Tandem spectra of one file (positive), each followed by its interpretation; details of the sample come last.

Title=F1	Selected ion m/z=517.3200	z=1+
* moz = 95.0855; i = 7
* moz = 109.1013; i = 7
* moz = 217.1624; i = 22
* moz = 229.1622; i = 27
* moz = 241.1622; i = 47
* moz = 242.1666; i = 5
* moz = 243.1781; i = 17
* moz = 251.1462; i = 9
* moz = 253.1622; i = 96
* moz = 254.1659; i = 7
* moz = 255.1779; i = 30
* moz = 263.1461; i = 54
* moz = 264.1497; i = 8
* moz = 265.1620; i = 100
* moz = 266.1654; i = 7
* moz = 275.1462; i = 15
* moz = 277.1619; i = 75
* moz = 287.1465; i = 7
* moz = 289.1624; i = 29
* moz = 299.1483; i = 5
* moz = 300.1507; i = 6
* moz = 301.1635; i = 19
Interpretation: Fragments with one fitting formula: 109.1013 C8H13+, 95.0855 C7H11+. Observed at 3.7 min.

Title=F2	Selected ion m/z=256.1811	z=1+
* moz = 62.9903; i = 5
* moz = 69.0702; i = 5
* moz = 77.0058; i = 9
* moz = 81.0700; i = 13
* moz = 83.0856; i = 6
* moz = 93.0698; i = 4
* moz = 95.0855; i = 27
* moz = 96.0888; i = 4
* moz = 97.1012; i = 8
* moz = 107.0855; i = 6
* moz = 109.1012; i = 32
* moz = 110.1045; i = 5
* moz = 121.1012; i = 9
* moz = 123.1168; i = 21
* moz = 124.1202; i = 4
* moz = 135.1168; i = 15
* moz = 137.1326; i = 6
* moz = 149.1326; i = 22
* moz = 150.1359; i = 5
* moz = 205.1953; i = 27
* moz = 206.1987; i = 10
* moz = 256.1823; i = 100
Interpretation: Best ion formula, uncertain: C15H27OS+. What was isolated is the M+1 isotope of that ion. Observed at 3.7 min.

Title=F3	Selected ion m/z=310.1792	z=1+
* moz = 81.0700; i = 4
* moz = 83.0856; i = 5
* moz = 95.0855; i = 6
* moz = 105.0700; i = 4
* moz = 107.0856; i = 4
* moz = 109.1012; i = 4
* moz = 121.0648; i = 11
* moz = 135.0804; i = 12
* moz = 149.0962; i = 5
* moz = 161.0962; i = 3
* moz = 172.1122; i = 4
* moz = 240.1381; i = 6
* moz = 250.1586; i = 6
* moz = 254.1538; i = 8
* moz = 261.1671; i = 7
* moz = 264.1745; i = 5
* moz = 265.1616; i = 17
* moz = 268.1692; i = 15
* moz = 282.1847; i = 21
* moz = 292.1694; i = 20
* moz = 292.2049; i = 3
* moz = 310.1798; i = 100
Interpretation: Best ion formula, uncertain: C20H24NO2+. Observed at 3.7 min.
Assigned peaks: 310.1798 = precursor | 292.1694 = C20H22NO+ loss of H2O | 282.1847 = C19H24NO+ loss of CO | 268.1692 = C18H22NO+ loss of C2H2O | 264.1745 = C19H22N+ loss of CH2O2 | 254.1538 = C17H20NO+ loss of C3H4O | 250.1586 = C18H20N+ loss of C2H4O2 | 240.1381 = C16H18NO+ loss of C4H6O | 172.1122 = C12H14N+ | 161.0962 = C11H13O+ | 149.0962 = C10H13O+ | 135.0804 = C9H11O+ | 121.0648 = C8H9O+ | 109.1012 = C8H13+ | 107.0856 = C8H11+ | 105.0700 = C8H9+ | 95.0855 = C7H11+ | 83.0856 = C6H11+ | 81.0700 = C6H9+

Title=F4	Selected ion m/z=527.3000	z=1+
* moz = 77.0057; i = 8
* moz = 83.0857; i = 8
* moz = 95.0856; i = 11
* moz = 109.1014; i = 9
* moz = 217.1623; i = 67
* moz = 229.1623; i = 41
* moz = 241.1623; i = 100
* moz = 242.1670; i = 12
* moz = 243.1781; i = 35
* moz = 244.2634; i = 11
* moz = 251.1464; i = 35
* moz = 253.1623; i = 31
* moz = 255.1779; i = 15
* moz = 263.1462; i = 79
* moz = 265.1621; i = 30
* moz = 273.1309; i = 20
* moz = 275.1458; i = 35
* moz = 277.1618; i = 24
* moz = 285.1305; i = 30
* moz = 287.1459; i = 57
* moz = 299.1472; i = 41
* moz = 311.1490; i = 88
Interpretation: Fragments with one fitting formula: 109.1014 C8H13+, 95.0856 C7H11+, 83.0857 C6H11+. Observed at 3.7 min.

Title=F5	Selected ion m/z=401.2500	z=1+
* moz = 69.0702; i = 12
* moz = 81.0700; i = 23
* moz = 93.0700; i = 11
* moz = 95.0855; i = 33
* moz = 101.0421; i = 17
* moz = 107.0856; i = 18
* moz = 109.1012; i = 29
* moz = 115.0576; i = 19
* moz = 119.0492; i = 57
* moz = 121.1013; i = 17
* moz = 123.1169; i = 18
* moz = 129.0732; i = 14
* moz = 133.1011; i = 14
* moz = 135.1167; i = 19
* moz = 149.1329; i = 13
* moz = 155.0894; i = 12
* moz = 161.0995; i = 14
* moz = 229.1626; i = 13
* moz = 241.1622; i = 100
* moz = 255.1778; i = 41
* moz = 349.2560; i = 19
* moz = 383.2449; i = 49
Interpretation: Fragments with one fitting formula: 149.1329 C11H17+, 135.1167 C10H15+, 133.1011 C10H13+, 123.1169 C9H15+, 121.1013 C9H13+, 109.1012 C8H13+, 107.0856 C8H11+, 95.0855 C7H11+, 93.0700 C7H9+, 81.0700 C6H9+, 69.0702 C5H9+. Observed at 3.7 min.

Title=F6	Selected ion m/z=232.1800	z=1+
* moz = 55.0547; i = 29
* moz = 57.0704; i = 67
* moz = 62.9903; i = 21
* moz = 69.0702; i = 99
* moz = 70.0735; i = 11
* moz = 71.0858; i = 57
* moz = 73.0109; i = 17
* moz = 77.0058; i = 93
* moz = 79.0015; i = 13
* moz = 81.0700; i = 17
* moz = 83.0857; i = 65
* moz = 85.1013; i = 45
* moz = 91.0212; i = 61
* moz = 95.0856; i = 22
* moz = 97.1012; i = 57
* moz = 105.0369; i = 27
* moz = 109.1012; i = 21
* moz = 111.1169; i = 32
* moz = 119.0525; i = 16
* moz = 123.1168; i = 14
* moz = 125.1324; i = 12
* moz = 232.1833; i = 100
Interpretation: Best ion formula, uncertain: C13H27OS+. What was isolated is the M+1 isotope of that ion. Observed at 3.7 min.

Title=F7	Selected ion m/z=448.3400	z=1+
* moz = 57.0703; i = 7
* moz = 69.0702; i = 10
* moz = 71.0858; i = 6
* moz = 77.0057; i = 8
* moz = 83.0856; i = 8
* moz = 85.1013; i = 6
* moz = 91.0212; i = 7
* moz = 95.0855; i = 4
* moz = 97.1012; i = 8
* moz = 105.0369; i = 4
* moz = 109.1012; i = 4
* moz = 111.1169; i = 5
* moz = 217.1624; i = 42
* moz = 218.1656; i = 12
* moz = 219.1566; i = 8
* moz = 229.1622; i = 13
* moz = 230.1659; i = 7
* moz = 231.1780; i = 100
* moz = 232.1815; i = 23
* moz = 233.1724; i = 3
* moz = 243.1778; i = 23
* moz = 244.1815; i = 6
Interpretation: Best ion formula, uncertain: C27H46NO4+. The call may need more than this one scan. Some main peaks are unassigned, so the spectrum may be mixed. Observed at 3.7 min.

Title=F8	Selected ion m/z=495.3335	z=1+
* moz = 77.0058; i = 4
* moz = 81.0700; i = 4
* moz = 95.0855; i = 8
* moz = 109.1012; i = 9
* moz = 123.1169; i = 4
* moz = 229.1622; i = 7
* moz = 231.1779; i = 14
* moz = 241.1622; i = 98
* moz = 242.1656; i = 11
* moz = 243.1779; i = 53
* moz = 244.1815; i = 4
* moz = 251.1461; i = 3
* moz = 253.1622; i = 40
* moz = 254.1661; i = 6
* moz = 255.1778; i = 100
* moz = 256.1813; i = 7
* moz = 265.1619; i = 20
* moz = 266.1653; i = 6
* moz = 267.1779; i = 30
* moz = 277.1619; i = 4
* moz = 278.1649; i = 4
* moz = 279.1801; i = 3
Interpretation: Fragments with one fitting formula: 109.1012 C8H13+, 95.0855 C7H11+. Observed at 3.8 min.

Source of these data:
Source given for the study: environmental samples
Instrument: Q Exactive
Preparation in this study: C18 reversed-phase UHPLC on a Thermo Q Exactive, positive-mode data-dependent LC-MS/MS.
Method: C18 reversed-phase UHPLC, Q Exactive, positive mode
Data set: EMP 500 Metabolomics
